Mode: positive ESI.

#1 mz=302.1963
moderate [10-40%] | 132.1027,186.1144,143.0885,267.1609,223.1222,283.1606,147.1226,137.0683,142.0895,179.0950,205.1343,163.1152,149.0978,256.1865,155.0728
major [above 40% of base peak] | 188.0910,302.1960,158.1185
Neutral losses: H2O + NH3 to 267.1609. Ion formula probably C15H28NO5+. Retention time: 2.9 min.

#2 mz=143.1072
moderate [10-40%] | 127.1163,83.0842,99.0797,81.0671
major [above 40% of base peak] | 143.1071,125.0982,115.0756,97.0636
Neutral losses: C2H4 to 115.0756. C8H15O2+; most likely C8H14O2 as [M+H]+. No structure assigned. Retention time: 3.0 min.
Structure candidates for C8H14O2 [M+H]+, most likely first: 0.39 ethyl 2-hexenoate, CCCC=CC(=O)OCC | 0.14 Ethyl 5-hexenoate, C=CCCCC(=O)OCC | 0.07 CCCC1CCCC(=O)O1 | 0.05 gamma-Octanolactone, CCCCC1CCC(=O)O1 | 0.35 not listed

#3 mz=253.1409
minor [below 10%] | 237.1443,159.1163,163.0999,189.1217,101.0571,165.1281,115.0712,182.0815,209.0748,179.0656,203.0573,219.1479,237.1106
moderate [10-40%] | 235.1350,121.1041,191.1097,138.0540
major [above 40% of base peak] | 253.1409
Ion formula probably C12H22NaO4+. This scan alone may not settle the call. Retention time: 3.0 min.

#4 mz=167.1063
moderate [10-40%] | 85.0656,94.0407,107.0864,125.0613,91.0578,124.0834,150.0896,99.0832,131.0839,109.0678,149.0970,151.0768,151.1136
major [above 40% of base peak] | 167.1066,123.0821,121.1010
Neutral losses: H2O to 149.0970, CH2O2 to 121.1010, C2H4O2 to 107.0864. C10H15O2+; most likely C10H14O2 as [M+H]+. No structure assigned. Retention time: 3.1 min.
Structure candidates for C10H14O2 [M+H]+, most likely first: 0.16 C=C(C)C1CC(=O)C2(C)OC2C1 | 0.06 6-Oxocamphor, CC12C(=O)CC(CC1=O)C2(C)C | 0.05 1,9-dimethyl-2-oxabicyclo[3.2.2]non-3-en-7-one, CC1CC2(C)OC=CC1CC2=O | 0.73 not listed

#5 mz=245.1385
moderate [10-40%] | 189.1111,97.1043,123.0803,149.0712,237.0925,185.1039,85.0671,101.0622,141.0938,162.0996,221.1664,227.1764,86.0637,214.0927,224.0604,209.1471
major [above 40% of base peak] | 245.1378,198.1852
Ion formula probably C12H21O5+. This scan alone may not settle the call. Much of the strong signal is not assigned to this ion. Retention time: 3.0 min.

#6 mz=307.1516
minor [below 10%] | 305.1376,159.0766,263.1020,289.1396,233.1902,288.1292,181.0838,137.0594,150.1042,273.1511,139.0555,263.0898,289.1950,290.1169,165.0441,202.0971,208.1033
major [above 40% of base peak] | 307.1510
Neutral losses: H2O to 289.1396. Ion formula probably C17H23O5+. This scan alone may not settle the call. Retention time: 3.1 min.

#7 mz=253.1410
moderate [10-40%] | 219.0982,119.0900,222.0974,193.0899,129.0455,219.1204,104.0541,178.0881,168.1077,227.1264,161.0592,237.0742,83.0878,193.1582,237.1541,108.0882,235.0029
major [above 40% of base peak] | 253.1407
Ion formula probably C12H22NaO4+. This scan alone may not settle the call. Much of the strong signal is not assigned to this ion. Retention time: 3.1 min.

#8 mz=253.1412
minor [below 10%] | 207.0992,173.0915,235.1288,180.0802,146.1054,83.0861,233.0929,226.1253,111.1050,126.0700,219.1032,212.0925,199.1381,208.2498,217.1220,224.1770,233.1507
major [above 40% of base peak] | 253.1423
Neutral losses: 2 H2O to 217.1220, C2H6O to 207.0992. Ion formula probably C12H22NaO4+. This scan alone may not settle the call. Retention time: 3.1 min.

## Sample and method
Source: Homo sapiens
Instrument: maXis
Preparation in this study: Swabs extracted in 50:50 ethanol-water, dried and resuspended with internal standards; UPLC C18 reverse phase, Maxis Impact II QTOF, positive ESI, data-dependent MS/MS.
This injection: time: Week 8; clinical group: healthy; method: reverse phase C18, positive ESI, Maxis Impact II; material: skin swab, lower back
Data set: Lululemon clothes study
